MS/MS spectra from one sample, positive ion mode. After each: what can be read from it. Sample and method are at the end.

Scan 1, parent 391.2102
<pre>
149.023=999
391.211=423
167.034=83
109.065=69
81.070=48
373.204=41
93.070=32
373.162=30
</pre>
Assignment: Best ion formula, uncertain: C22H31O6+. This scan alone may not settle the call. Confidence 0.74. RT = 6.8 min.
Fragment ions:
391.211 C22H31O6+ (precursor)
167.034 C8H7O4+
149.023 C8H5O3+
109.065 C7H9O+
81.070 C6H9+

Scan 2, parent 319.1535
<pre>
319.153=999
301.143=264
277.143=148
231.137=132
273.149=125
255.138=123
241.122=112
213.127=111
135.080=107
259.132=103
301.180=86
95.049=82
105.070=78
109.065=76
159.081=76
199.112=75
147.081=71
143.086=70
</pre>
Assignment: Likely formula C18H22O5 ([M+H]+, ion C18H23O5+). Confidence 0.84. RT = 6.9 min.
Fragment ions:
319.153 C18H23O5+ (precursor)
301.143 C18H21O4+ (H2O lost)
277.143 C16H21O4+ (C2H2O lost)
273.149 C17H21O3+ (CH2O2 lost)
255.138 C17H19O2+ (CH2O2 + H2O lost)
241.122 C16H17O2+ (C2H6O3 lost)
213.127 C15H17O+
199.112 C14H15O+
159.081 C11H11O+
147.081 C10H11O+
143.086 C11H11+
135.080 C9H11O+
109.065 C7H9O+
105.070 C8H9+
95.049 C6H7O+
Possible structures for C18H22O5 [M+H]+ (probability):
Laurycolactone A, CC1=CC(=O)C2(C)C1CC(=O)C1(C)C3C(=O)OC(C3C)C(O)C21 36%
3-hydroxy-5,17-dioxo-4,5-secoestra-2,10-diene-3-oic acid, CC12CCC3C(=CC=C(O)C(=O)O)C(=O)CCC3C1CCC2=O 7%
CC12OC34CC5CC3C3OC(=O)CC6CCCC(O1)(C4C5)C63O2 3%
other 54%

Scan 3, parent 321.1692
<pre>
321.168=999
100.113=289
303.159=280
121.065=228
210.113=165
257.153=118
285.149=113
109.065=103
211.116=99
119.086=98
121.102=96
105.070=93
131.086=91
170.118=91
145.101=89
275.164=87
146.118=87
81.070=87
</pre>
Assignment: Ion formula C18H25O5+; adduct and structure open. This scan alone may not settle the call. Confidence 0.97. RT = 6.9 min.
Fragment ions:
321.168 C18H25O5+ (precursor)
303.159 C18H23O4+ (H2O lost)
285.149 C18H21O3+ (2 H2O lost)
275.164 C17H23O3+ (CH2O2 lost)
257.153 C17H21O2+ (CH2O2 + H2O lost)
145.101 C11H13+
131.086 C10H11+
121.102 C9H13+
121.065 C8H9O+
119.086 C9H11+
109.065 C7H9O+
105.070 C8H9+
81.070 C6H9+

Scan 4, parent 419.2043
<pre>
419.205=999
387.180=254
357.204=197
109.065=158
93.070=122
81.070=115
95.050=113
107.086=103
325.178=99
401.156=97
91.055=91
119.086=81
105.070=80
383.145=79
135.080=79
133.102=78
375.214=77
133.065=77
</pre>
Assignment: Likely formula C21H32O7 ([M+Na]+, ion C21H32NaO7+). Confidence 0.79. RT = 6.9 min.
Fragment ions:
419.205 C21H32NaO7+ (precursor)
375.214 C20H32NaO5+ (CO2 lost)
357.204 C20H30NaO4+ (CH2O3 lost)
325.178 C19H26NaO3+ (C2H6O4 lost)
135.080 C9H11O+
133.102 C10H13+
133.065 C9H9O+
119.086 C9H11+
109.065 C7H9O+
107.086 C8H11+
105.070 C8H9+
95.050 C6H7O+
93.070 C7H9+
91.055 C7H7+
81.070 C6H9+

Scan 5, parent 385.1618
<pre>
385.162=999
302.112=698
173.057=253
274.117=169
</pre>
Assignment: Best ion formula, uncertain: C20H26NaO6+. Confidence 0.73. RT = 6.9 min.
Fragment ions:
385.162 C20H26NaO6+ (precursor)
302.112 C15H19NaO5+•
274.117 C14H19NaO4+•
173.057 C9H10NaO2+

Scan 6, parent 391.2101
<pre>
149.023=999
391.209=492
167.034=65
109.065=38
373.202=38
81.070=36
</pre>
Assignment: Best ion formula, uncertain: C22H31O6+. This scan alone may not settle the call. Confidence 0.70. RT = 7.0 min.
Fragment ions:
391.209 C22H31O6+ (precursor)
167.034 C8H7O4+
149.023 C8H5O3+

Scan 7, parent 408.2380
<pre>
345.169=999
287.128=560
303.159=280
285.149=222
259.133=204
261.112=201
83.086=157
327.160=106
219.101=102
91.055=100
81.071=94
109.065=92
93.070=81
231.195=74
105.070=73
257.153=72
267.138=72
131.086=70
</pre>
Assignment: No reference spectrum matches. Formula candidates: C22H34NO6+ (score 0.55, explains 73%). If C22H34NO6+: fragment formulas: 345.169 C20H25O5+, 327.160 C20H23O4+, 303.159 C18H23O4+, 261.112 C15H17O4+, 259.133 C16H19O3+, 231.195 C13H27O3+, 219.101 C13H15O3+, 131.086 C10H11+, 109.065 C7H9O+, 105.070 C8H9+, 93.070 C7H9+, 91.055 C7H7+, 83.086 C6H11+, 81.071 C6H9+. RT = 7.0 min

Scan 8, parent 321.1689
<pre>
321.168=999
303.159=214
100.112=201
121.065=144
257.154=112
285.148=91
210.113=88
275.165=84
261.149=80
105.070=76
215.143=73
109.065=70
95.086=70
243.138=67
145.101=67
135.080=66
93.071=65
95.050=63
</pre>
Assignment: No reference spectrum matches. No formula scored well. Neutral losses: H2O to 303.159, 2 H2O to 285.148, CH2O2 to 275.165, CH2O2 + H2O to 257.154. By mass alone: 145.101 C11H13+, 135.080 C9H11O+, 121.065 C8H9O+, 109.065 C7H9O+, 105.070 C8H9+, 100.112 C6H14N+, 95.086 C7H11+, 95.050 C6H7O+. RT = 7.0 min

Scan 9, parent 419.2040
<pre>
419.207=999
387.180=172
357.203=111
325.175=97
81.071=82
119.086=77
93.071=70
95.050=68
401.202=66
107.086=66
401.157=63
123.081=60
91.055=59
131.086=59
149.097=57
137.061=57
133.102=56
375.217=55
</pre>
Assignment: Likely formula C21H32O7 ([M+Na]+, ion C21H32NaO7+). This ion alone may not settle the call. Confidence 0.88. RT = 7.0 min.
Fragment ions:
419.207 C21H32NaO7+ (precursor)
357.203 C20H30NaO4+ (CH2O3 lost)
149.097 C10H13O+
137.061 C8H9O2+
133.102 C10H13+
131.086 C10H11+
123.081 C8H11O+
119.086 C9H11+
107.086 C8H11+
95.050 C6H7O+
93.071 C7H9+
91.055 C7H7+
81.071 C6H9+

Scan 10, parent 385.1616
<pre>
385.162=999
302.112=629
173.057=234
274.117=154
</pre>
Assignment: Best ion formula, uncertain: C20H26NaO6+. Confidence 0.73. RT = 7.0 min.
Fragment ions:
385.162 C20H26NaO6+ (precursor)
302.112 C15H19NaO5+•
274.117 C14H19NaO4+•
173.057 C9H10NaO2+

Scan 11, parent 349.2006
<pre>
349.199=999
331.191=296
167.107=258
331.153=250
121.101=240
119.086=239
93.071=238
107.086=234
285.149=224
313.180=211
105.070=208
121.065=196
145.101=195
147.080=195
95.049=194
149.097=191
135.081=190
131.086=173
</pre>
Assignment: Likely formula C20H28O5 ([M+H]+, ion C20H29O5+). Confidence 0.84. RT = 7.1 min.
Fragment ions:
349.199 C20H29O5+ (precursor)
331.191 C20H27O4+ (H2O lost)
313.180 C20H25O3+ (2 H2O lost)
285.149 C18H21O3+ (C2H8O2 lost)
167.107 C10H15O2+
149.097 C10H13O+
147.080 C10H11O+
145.101 C11H13+
135.081 C9H11O+
131.086 C10H11+
121.101 C9H13+
121.065 C8H9O+
119.086 C9H11+
107.086 C8H11+
105.070 C8H9+
95.049 C6H7O+
93.071 C7H9+

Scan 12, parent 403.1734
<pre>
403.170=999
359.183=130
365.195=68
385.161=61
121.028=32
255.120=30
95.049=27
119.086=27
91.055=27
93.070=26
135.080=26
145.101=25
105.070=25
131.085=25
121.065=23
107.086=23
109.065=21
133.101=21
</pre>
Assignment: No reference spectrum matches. No formula scored well. By mass alone: 145.101 C11H13+, 135.080 C9H11O+, 133.101 C10H13+, 131.085 C10H11+, 121.065 C8H9O+, 119.086 C9H11+, 109.065 C7H9O+, 107.086 C8H11+, 105.070 C8H9+, 95.049 C6H7O+, 93.070 C7H9+, 91.055 C7H7+. Possible markers: 91.055 (benzyl or tropylium). RT = 7.1 min

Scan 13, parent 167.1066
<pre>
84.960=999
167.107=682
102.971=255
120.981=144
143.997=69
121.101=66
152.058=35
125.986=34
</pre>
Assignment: Best ion formula, uncertain: C10H15O2+. Some main peaks are unassigned, so the spectrum may be mixed. RT = 7.2 min

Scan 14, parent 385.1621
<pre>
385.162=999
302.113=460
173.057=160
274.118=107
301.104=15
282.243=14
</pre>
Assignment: Best ion formula, uncertain: C20H26NaO6+. Confidence 0.73. RT = 7.2 min.
Fragment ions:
385.162 C20H26NaO6+ (precursor)
302.113 C15H19NaO5+•
274.118 C14H19NaO4+•
173.057 C9H10NaO2+

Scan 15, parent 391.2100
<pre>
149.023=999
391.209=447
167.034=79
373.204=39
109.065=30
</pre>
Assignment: Best ion formula, uncertain: C22H31O6+. This scan alone may not settle the call. Confidence 0.62. RT = 7.2 min.
Fragment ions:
391.209 C22H31O6+ (precursor)
167.034 C8H7O4+
149.023 C8H5O3+

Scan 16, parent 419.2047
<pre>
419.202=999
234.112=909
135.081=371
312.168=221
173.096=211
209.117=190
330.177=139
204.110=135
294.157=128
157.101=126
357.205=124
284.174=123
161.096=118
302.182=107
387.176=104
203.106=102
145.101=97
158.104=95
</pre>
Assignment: Best ion formula, uncertain: C21H32NaO7+. This ion alone may not settle the call. RT = 7.3 min

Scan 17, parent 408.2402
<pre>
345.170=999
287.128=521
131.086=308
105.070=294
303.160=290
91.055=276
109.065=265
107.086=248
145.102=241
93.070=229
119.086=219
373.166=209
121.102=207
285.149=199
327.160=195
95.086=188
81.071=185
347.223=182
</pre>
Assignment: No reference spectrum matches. No formula scored well. By mass alone: 145.102 C11H13+, 131.086 C10H11+, 121.102 C9H13+, 119.086 C9H11+, 109.065 C7H9O+, 107.086 C8H11+, 105.070 C8H9+, 95.086 C7H11+, 93.070 C7H9+, 91.055 C7H7+, 81.071 C6H9+. Possible markers: 91.055 (benzyl or tropylium). RT = 7.3 min

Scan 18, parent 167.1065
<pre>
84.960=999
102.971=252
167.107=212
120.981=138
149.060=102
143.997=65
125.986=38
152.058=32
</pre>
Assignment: Best ion formula, uncertain: C10H15O2+. Some main peaks are unassigned, so the spectrum may be mixed. RT = 7.3 min

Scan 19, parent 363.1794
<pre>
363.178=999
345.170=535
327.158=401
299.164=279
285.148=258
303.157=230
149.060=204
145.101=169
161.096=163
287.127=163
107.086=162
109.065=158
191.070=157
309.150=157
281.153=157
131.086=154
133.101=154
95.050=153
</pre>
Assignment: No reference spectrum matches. No formula scored well. Neutral losses: H2O to 345.170, 2 H2O to 327.158, CH2O2 + H2O to 299.164. By mass alone: 145.101 C11H13+, 133.101 C10H13+, 131.086 C10H11+, 109.065 C7H9O+, 107.086 C8H11+, 95.050 C6H7O+. RT = 7.4 min

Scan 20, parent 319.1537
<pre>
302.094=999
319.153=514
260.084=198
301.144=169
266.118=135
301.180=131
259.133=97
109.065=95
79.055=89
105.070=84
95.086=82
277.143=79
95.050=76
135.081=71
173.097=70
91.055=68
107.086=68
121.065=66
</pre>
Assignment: Ion formula C18H23O5+; adduct and structure open. Some main peaks are unassigned, so the spectrum may be mixed. RT = 7.5 min

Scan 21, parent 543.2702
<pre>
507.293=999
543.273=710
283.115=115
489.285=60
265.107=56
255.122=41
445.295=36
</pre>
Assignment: Best ion formula, uncertain: C26H45ClNaO8+. Confidence 0.68. RT = 7.5 min.
Fragment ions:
543.273 C26H45ClNaO8+ (precursor)
507.293 C26H44NaO8+ (HCl lost)
283.115 C12H20NaO6+
265.107 C14H17O5+

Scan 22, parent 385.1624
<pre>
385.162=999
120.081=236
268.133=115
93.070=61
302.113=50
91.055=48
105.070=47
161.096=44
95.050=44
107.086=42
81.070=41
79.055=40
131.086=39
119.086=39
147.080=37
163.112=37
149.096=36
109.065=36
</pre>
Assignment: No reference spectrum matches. No formula scored well. By mass alone: 163.112 C11H15O+, 149.096 C10H13O+, 131.086 C10H11+, 120.081 C8H10N+, 119.086 C9H11+, 109.065 C7H9O+, 107.086 C8H11+, 105.070 C8H9+, 95.050 C6H7O+, 93.070 C7H9+, 91.055 C7H7+, 81.070 C6H9+, 79.055 C6H7+. Possible markers: 120.081 (phenylalanine immonium), 91.055 (benzyl or tropylium). RT = 7.5 min

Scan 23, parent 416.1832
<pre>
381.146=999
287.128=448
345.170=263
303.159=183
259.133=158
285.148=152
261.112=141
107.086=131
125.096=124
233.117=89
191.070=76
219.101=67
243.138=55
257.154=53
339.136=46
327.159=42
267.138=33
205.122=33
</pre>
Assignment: Best ion formula, uncertain: C20H31ClNO6+. This ion alone may not settle the call. Confidence 0.85. RT = 7.6 min.
Fragment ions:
381.146 C20H26ClO5+ (H2O + NH3 lost)
345.170 C17H28ClNO4+•
339.136 C18H24ClO4+ (C2H7NO2 lost)
303.159 C18H23O4+
287.128 C17H19O4+
285.148 C18H21O3+
257.154 C17H21O2+
233.117 C14H17O3+
219.101 C13H15O3+
191.070 C11H11O3+
125.096 C8H13O+
107.086 C8H11+

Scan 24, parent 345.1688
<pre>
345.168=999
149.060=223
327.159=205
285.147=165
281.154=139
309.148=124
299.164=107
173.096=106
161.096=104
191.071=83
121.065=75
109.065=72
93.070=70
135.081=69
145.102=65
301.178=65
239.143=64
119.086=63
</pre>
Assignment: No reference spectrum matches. No formula scored well. Neutral losses: H2O to 327.159, 2 H2O to 309.148, C2H4O2 to 285.147, CH2O2 + H2O to 281.154. By mass alone: 145.102 C11H13+, 135.081 C9H11O+, 121.065 C8H9O+, 119.086 C9H11+, 109.065 C7H9O+, 93.070 C7H9+. RT = 7.7 min

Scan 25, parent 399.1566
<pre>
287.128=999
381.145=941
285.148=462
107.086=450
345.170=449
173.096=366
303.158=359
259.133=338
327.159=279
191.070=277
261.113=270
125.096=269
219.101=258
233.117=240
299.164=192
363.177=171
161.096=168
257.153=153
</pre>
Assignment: Likely calcium adduct ion: CaC17H29NO7+. Confidence 0.50. RT = 7.7 min

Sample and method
Source given for the study: environmental samples
MS platform: Q Exactive
Material: seawater dissolved organic matter
Method: IODA acquisition, positive mode
Dataset: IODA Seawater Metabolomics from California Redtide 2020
